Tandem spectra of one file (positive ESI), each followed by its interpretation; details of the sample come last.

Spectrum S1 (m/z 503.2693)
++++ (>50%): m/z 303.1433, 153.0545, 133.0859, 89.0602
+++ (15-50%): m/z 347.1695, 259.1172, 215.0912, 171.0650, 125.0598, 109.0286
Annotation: Best ion formula, uncertain: C21H43O13+. This ion alone may not settle the call. Retention time: 2.0 min.

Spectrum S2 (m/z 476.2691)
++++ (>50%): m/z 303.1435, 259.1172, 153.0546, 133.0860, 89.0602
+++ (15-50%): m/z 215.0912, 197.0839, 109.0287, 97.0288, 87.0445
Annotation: Best ion formula, uncertain: C19H42NO12+. This scan alone may not settle the call. Retention time: 2.0 min.

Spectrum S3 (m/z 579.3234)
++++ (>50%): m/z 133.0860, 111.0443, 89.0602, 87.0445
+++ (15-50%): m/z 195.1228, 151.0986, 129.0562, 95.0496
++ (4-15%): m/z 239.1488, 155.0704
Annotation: Fragments with one fitting formula: 133.0860 C6H13O3+, 111.0443 C6H7O2+, 89.0602 C4H9O2+. Possible markers: 133.0860 (polyethylene glycol unit), 89.0602 (polyethylene glycol unit). Candidate ion formulas, none certain: C25H47N4O11+, score 0.10. Retention time: 2.0 min.

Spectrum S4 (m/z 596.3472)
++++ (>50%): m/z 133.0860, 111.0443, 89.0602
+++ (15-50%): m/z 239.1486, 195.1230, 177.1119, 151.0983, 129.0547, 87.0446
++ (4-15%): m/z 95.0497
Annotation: Fragments with one fitting formula: 133.0860 C6H13O3+, 111.0443 C6H7O2+, 89.0602 C4H9O2+. Possible markers: 133.0860 (polyethylene glycol unit), 89.0602 (polyethylene glycol unit). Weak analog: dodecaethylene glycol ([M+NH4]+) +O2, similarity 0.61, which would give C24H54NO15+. Retention time: 2.0 min.

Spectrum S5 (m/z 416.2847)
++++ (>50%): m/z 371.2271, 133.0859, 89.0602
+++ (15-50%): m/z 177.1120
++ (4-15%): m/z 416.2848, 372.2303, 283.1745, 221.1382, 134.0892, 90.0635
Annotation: Neutral losses: C2H7N to 371.2271. Peaks explained: 371.2271 C16H35O9+, 177.1120 C8H17O4+, 133.0859 C6H13O3+, 89.0602 C4H9O2+. Likely formula C18H38O9 ([M+NH4]+, ion C18H42NO9+). Class: Organooxygen compounds. Retention time: 2.0 min.
Ranked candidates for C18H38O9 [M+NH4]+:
- 3,6,9,12,15,18,21,24-octaoxahexacosan-1-ol, CCOCCOCCOCCOCCOCCOCCOCCOCCO 0.41
- not listed 0.59

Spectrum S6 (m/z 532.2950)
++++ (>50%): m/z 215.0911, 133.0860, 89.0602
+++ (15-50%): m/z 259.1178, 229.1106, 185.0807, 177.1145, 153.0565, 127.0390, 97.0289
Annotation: Best ion formula, uncertain: C22H46NO13+. This spectrum alone may not be enough to confirm it. Retention time: 2.0 min.

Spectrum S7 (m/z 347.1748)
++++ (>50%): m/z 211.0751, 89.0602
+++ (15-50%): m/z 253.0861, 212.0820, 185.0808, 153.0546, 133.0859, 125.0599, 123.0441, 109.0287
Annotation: Fragments with one fitting formula: 153.0546 C8H9O3+, 109.0287 C6H5O2+, 89.0602 C4H9O2+. Possible markers: 89.0602 (polyethylene glycol unit). Candidate ion formulas, none certain: C14H27N4O4S+, score 0.16. Retention time: 2.0 min.

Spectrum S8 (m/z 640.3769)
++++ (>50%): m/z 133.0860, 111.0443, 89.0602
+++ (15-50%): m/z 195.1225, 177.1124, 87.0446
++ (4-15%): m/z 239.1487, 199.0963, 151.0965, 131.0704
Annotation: Fragments with one fitting formula: 133.0860 C6H13O3+, 111.0443 C6H7O2+, 89.0602 C4H9O2+. Possible markers: 133.0860 (polyethylene glycol unit), 89.0602 (polyethylene glycol unit). Retention time: 2.1 min.

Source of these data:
Sample origin: Homo sapiens
Instrument: Q Exactive
Preparation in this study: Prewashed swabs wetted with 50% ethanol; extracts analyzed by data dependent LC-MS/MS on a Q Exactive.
Material: skin and surface swab
Extract: 50% ethanol swab
Study: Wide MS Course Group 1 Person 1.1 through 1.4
